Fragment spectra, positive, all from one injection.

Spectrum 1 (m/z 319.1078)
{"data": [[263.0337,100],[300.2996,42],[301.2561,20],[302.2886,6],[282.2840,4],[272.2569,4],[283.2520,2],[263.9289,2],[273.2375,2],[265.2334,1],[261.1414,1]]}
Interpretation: Tentative composition C16H16FN2O4+. Some main peaks are unassigned, so the spectrum may be mixed. tR 5.7 min.

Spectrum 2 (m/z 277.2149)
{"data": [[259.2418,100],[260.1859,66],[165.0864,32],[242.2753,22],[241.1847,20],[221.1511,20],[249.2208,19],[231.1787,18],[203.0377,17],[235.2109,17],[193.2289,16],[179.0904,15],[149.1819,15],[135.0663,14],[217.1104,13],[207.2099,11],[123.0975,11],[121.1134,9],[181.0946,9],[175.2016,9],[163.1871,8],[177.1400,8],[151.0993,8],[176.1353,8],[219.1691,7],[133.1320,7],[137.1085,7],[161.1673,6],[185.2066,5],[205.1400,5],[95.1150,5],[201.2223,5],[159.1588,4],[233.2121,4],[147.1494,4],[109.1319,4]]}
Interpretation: Neutral losses: CO to 249.2208. Tentative composition C18H29O2+. Some main peaks are unassigned, so the spectrum may be mixed. tR 6.1 min.

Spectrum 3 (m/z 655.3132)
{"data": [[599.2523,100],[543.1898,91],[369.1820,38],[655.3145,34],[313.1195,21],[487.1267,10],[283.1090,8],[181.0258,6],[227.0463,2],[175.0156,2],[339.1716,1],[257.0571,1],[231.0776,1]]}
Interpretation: Neutral losses: C4H8 to 599.2523. Candidate ion formulas, none certain: C40H44N2NaO5+ (score 0.19, explains 100%). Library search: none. tR 6.2 min.

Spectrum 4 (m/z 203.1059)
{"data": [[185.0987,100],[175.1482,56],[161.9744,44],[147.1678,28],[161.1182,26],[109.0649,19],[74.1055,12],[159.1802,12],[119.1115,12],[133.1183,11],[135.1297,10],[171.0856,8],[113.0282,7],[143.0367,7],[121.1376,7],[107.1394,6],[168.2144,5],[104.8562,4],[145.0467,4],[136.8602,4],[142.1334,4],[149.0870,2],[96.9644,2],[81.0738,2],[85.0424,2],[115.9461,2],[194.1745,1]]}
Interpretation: Composition C13H15O2+; not identified further. This scan alone may not settle the call. Some main peaks are unassigned, so the spectrum may be mixed. tR 6.8 min.

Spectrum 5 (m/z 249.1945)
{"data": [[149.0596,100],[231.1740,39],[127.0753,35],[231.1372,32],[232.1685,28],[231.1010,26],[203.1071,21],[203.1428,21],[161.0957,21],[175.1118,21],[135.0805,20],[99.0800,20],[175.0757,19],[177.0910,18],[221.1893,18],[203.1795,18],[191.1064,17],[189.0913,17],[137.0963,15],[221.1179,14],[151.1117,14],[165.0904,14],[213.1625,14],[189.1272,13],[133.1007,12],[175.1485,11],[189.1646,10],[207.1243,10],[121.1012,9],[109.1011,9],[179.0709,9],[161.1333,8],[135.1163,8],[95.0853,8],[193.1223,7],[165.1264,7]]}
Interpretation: Neutral losses: NH3 to 232.1685. Fragments with one fitting formula: 151.1117 C10H15O+, 137.0963 C9H13O+, 135.0805 C9H11O+, 133.1007 C10H13+, 121.1012 C9H13+. No formula scored well. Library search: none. tR 6.8 min.

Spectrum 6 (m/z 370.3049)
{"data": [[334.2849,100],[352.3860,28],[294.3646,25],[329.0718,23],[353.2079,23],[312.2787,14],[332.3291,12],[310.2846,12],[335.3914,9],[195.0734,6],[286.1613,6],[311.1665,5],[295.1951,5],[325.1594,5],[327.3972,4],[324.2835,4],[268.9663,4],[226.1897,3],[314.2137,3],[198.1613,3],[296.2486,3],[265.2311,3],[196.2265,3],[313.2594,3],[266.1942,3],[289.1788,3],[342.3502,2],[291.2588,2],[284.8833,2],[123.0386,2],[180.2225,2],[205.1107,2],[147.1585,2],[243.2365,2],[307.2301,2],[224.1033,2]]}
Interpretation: Neutral losses: 2 H2O to 334.2849, C2H4O2 to 310.2846. No formula scored well. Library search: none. tR 7.1 min.

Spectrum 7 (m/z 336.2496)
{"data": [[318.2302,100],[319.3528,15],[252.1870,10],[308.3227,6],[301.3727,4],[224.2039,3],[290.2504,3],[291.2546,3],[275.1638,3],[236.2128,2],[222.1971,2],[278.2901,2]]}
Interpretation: Tentative composition C18H35NNaO3+. tR 7.3 min.

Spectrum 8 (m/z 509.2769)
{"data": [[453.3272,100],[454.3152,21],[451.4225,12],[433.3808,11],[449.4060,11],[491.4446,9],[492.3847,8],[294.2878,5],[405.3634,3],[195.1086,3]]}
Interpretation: Composition C29H43NaO4P+; not identified further. Another ion of the same compound would help confirm this. tR 7.3 min.

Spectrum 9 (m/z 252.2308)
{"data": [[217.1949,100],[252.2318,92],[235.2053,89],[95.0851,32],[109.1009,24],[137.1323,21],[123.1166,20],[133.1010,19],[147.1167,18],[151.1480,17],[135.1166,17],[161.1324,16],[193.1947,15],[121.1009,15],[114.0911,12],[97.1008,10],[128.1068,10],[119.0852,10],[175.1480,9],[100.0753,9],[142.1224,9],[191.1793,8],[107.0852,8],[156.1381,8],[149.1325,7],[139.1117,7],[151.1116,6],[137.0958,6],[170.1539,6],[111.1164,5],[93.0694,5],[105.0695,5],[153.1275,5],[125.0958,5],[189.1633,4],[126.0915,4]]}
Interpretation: Neutral losses: NH3 to 235.2053, H2O + NH3 to 217.1949. Ion C16H30NO+, likely [M+H]+ of C16H29NO; structure open. tR 7.9 min.

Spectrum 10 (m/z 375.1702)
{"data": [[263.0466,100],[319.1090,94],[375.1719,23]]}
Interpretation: Neutral losses: C4H8 to 319.1090. Tentative composition C21H28O4P+. tR 12.8 min.

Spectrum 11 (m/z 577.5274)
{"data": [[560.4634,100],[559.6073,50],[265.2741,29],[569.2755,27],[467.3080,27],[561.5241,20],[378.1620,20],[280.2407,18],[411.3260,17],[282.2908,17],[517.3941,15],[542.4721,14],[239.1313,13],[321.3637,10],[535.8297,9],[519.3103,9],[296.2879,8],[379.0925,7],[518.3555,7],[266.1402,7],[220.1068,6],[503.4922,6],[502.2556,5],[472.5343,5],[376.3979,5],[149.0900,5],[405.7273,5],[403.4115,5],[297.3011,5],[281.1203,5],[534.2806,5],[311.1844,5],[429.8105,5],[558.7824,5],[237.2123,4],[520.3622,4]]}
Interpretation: Tentative composition C36H69N2O3+. Another ion of the same compound would help confirm this. Some main peaks are unassigned, so the spectrum may be mixed. tR 13.1 min.

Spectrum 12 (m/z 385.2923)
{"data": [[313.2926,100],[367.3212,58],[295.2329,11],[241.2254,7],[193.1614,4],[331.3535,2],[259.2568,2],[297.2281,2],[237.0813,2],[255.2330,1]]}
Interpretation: Tentative composition C20H42NaO5+. Another ion of the same compound would help confirm this. tR 13.2 min.

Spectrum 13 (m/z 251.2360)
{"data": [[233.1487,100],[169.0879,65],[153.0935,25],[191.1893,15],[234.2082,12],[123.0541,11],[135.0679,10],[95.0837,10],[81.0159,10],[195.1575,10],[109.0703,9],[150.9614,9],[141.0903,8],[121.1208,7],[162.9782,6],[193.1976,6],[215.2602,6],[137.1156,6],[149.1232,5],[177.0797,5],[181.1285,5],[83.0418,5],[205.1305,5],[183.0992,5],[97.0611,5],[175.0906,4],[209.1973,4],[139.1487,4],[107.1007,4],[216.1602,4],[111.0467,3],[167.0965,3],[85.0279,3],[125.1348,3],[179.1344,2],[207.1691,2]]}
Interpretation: Composition C17H31O+; not identified further. This scan alone may not settle the call. Some main peaks are unassigned, so the spectrum may be mixed. tR 13.7 min.

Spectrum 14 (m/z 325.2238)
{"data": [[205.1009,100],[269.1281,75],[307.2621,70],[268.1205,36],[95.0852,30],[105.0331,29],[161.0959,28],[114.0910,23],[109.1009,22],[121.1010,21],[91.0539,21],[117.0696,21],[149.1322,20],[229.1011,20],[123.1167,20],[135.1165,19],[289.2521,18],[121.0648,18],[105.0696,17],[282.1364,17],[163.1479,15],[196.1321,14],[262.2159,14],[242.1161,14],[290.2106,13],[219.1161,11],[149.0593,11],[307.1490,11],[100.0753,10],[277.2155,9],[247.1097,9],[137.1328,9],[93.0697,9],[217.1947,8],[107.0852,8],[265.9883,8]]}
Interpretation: Fragments with one fitting formula: 121.1010 C9H13+, 117.0696 C9H9+, 109.1009 C8H13+, 95.0852 C7H11+, 91.0539 C7H7+. No formula scored well. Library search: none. tR 14.2 min.

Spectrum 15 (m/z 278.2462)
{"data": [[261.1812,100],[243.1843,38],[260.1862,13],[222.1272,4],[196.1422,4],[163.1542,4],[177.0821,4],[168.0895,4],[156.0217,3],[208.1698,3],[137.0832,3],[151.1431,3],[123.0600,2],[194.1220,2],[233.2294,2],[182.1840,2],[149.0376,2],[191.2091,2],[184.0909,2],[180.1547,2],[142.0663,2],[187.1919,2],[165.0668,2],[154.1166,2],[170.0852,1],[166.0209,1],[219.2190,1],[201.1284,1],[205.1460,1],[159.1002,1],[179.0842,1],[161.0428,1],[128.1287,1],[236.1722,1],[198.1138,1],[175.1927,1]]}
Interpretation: Composition C18H32NO+; not identified further. This scan alone may not settle the call. Some main peaks are unassigned, so the spectrum may be mixed. tR 15.0 min.

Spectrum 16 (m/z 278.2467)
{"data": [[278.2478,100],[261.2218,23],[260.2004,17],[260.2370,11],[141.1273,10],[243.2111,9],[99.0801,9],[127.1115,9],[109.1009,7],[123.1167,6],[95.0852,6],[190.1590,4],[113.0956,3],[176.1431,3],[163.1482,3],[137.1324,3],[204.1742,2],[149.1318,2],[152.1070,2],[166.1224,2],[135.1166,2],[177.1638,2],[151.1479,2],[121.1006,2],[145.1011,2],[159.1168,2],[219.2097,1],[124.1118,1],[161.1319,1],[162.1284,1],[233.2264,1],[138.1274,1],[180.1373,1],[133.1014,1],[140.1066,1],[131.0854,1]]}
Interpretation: Neutral losses: NH3 to 261.2218, H2O to 260.2370, H2O + NH3 to 243.2111. A weak lead: FA 18:3 amide, C18H31NO, [M+H]+. tR 17.2 min.

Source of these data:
Sample origin: Homo sapiens
MS platform: LTQ Orbitrap Velos
Treatment: MERS-CoV delta4b mutant infection
Method: lipidomics, positive mode
Material: Calu-3 2B4 cells
Time: 3 hours
Study: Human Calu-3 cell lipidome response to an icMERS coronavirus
